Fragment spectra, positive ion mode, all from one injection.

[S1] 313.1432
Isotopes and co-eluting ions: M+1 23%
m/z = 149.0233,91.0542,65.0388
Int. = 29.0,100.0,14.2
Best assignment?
Likely Benzyl butyl phthalate, CCCCOC(=O)c1ccccc1C(=O)OCc1ccccc1 or a close isomer (C19H20O4, [M+H]+). tR 2.2 min. Collision energy 57.
Possible structures for C19H20O4 [M+H]+ (probability): Benzyl butyl phthalate, CCCCOC(=O)c1ccccc1C(=O)OCc1ccccc1, p=0.85 | not listed, p=0.15

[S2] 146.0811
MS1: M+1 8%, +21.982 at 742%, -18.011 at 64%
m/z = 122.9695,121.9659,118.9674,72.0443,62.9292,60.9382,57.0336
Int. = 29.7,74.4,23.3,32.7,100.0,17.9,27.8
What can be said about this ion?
Ion formula probably C6H12NO3+. This scan alone may not settle the call. Much of the strong signal is not assigned to this ion. tR 2.3 min. Collision energy 57.

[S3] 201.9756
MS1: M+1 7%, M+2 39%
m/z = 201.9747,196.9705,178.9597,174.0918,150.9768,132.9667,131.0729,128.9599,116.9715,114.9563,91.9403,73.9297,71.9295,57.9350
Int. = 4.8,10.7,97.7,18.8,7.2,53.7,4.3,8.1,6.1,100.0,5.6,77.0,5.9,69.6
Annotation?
Reads as inorganic or metal-containing ion. tR 2.2 min. Collision energy 57.

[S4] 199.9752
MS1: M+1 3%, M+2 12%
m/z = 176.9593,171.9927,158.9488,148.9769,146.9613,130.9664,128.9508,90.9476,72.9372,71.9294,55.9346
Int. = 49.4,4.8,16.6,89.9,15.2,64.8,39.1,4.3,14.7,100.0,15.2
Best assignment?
Reads as inorganic or metal-containing ion. tR 2.2 min. Collision energy 57.

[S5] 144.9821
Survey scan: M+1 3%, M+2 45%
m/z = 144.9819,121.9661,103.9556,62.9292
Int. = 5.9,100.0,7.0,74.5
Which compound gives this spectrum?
Reads as inorganic or metal-containing ion. tR 2.2 min. Collision energy 57.

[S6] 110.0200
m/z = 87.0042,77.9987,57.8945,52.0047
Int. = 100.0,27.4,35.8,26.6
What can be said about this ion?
Reads as magnesium adduct ion (MgC2H4N3O+). This scan alone may not settle the call. tR 2.3 min. Collision energy 57.

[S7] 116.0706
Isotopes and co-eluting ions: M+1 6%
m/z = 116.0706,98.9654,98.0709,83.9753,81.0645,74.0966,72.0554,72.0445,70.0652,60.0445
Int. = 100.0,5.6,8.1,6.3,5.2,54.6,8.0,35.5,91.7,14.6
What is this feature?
Precursor loses CH2O2 to 70.0652. Likely Proline, O=C(O)C1CCCN1 (C5H9NO2, [M+H]+). tR 2.2 min. Collision energy 57.
Possible structures for C5H9NO2 [M+H]+ (probability): Proline, O=C(O)C1CCCN1, p=0.75 | not listed, p=0.25

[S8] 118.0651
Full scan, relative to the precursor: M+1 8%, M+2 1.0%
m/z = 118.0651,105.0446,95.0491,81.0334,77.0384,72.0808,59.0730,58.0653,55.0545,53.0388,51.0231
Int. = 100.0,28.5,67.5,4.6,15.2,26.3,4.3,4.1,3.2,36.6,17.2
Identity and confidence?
The ion is C8H8N+. tR 2.3 min. Collision energy 57.

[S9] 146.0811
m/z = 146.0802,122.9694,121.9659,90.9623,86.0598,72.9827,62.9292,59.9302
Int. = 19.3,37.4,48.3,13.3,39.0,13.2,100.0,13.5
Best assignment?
Precursor loses C2H4O2 to 86.0598. Ion formula probably C6H12NO3+. This scan alone may not settle the call. Much of the strong signal is not assigned to this ion. The spectrum may be mixed. tR 2.2 min. Collision energy 57.

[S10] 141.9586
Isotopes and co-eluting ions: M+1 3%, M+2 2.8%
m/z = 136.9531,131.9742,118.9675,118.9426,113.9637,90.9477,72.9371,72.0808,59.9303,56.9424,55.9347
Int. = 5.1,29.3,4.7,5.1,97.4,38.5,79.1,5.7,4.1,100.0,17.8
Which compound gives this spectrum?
Reads as inorganic or metal-containing ion. tR 2.2 min. Collision energy 57.

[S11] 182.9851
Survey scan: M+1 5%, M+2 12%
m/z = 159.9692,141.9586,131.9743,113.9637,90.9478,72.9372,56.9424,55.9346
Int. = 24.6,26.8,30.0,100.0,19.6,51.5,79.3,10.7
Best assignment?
Reads as inorganic or metal-containing ion. tR 2.2 min. Collision energy 57.

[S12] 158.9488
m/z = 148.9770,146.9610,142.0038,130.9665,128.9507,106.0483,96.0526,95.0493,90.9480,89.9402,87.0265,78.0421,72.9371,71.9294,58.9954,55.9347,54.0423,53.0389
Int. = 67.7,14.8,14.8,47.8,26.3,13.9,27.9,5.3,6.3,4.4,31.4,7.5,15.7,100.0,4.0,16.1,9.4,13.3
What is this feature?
Reads as inorganic or metal-containing ion. tR 2.2 min. Collision energy 57.

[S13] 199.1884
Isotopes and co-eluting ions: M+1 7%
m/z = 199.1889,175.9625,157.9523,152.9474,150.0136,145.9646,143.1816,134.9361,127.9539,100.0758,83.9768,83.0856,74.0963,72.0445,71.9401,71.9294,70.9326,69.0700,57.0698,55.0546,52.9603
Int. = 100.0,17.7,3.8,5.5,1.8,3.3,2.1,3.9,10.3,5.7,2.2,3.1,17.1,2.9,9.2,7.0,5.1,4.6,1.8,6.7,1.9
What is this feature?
The ion is C12H24NO+. The selected precursor is its M+1 isotope peak. tR 2.3 min. Collision energy 57.

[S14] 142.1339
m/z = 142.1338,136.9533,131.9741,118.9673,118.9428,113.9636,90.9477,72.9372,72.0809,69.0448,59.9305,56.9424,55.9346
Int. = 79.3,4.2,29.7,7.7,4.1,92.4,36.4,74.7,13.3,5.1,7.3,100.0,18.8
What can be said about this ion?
Reads as inorganic or metal-containing ion. The spectrum may be mixed. tR 2.3 min. Collision energy 57.

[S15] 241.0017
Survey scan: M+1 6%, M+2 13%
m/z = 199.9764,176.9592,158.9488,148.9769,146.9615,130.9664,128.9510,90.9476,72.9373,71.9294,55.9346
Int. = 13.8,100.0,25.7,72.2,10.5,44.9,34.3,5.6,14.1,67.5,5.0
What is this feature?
Reads as inorganic or metal-containing ion. tR 2.2 min. Collision energy 57.

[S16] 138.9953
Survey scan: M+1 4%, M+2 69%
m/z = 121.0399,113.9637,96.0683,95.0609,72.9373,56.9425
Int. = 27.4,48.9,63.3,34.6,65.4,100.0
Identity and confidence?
Reads as inorganic or metal-containing ion. tR 2.2 min. Collision energy 57.

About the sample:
Source: Homo sapiens
MS platform: Thermo Q Exactive HF hybrid Orbitrap
Strain: A549
Time: 4 days
Material: A549 cells
Treatment: mock infection (DMEM only)
This injection: genotype: Human
Title: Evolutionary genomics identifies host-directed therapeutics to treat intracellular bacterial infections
